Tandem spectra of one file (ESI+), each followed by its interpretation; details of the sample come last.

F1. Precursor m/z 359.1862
163.076:100[C10H11O2+] 105.034:24[C7H5O+] 149.060:18[C9H9O2+] 164.075:12 357.204:6 133.067:5 269.009:5 208.054:4 195.174:4 357.298:4
Interpretation: Tentative composition C21H27O5+. A better scan would help confirm this. (p = 0.83). Retention 326 s.

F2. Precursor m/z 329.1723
149.059:100[C9H9O2+] 119.050:43[C8H7O+] 105.032:42[C7H5O+] 163.075:41[C10H11O2+] 237.220:11 310.186:11 149.101:10 293.215:9 133.067:7 148.109:7
Interpretation: Tentative composition C20H25O4+. A better scan would help confirm this. (p = 0.89). Retention 342 s.

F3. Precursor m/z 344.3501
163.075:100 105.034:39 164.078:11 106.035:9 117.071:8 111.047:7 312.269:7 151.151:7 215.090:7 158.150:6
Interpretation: Tentative composition C21H46NO2+. A better scan would help confirm this. Retention 352 s.

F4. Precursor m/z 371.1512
163.075:100[C10H11O2+] 105.033:99[C7H5O+] 309.091:23 164.076:17 313.057:15 293.029:14 106.036:12 295.048:12 192.995:11 353.264:9
Interpretation: Tentative composition C21H23O6+. A better scan would help confirm this. (p = 0.86). Retention 366 s.

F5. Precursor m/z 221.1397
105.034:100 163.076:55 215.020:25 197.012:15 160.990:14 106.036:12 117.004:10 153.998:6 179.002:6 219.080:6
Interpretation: Tentative composition C10H21O5+. May be an in-source fragment. Much of the strong signal is not assigned to this ion. Retention 367 s.

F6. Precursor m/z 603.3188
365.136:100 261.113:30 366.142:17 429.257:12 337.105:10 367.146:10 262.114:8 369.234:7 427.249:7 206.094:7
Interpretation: Tentative composition C30H49O12+. What was isolated is the M+2 isotope of that ion. Retention 371 s.

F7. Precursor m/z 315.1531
149.059:100[C9H9O2+] 105.034:39[C7H5O+] 150.063:21 149.021:20 106.038:14 91.056:12 121.030:9 263.172:9 185.154:8[C11H21O2+] 227.124:7
Interpretation: Tentative composition C17H24NaO4+. (p = 0.54). Retention 374 s.
Structure candidates for C17H24O4 [M+Na]+, most likely first: 2-octanoyloxyethyl benzoate, CCCCCCCC(=O)OCCOC(=O)c1ccccc1, p=0.18; 2-(2-ethylhexanoyloxy)ethyl benzoate, CCCCC(CC)C(=O)OCCOC(=O)c1ccccc1, p=0.05; none of these, p=0.77

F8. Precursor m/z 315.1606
149.060:100[C9H9O2+] 105.034:36[C7H5O+] 150.064:16 106.037:14 185.089:7 181.086:7[C10H13O3+] 113.100:6 137.137:6 212.082:6 193.091:6
Interpretation: Tentative composition C19H23O4+. A better scan would help confirm this. (p = 0.69). Retention 379 s.

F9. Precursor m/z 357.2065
163.075:100[C10H11O2+] 105.033:41[C7H5O+] 177.089:31[C11H13O2+] 119.048:18[C8H7O+] 355.277:11 164.078:10 263.240:10 178.098:6 135.045:6[C8H7O2+] 265.263:6
Interpretation: C22H29O4+; most likely C22H28O4 as [M+H]+. No structure assigned. (p = 0.73). Retention 382 s.

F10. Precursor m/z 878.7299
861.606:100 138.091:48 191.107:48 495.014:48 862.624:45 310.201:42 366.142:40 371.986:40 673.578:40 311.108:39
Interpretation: Tentative composition C56H96NO6+. A better scan would help confirm this. Retention 392 s.

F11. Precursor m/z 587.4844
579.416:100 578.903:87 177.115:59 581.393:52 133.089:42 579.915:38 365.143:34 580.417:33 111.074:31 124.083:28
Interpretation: Tentative composition C34H67O7+. A better scan would help confirm this. Retention 424 s.

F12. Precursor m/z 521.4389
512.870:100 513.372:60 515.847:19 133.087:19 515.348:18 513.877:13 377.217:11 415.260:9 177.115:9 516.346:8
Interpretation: Tentative composition C29H61O7+. Retention 427 s.

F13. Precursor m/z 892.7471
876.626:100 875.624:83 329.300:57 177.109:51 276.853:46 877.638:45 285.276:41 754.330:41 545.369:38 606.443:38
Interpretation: Tentative composition C57H98NO6+. A better scan would help confirm this. Retention 430 s.

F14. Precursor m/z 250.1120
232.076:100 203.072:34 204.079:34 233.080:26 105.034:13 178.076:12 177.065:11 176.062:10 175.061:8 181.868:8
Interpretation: Reads as metal adduct ion. (p = 0.75). Retention 439 s.

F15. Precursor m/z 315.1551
149.060:100[C9H9O2+] 105.035:26 150.066:22 150.087:8 133.090:7 296.194:7 98.107:6 169.004:6 313.212:6 313.360:6
Interpretation: Tentative composition C19H23O4+. (p = 0.58). Retention 459 s.

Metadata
Organism or sample type: Homo sapiens
Instrument: maXis
Material: skin swab
Dataset: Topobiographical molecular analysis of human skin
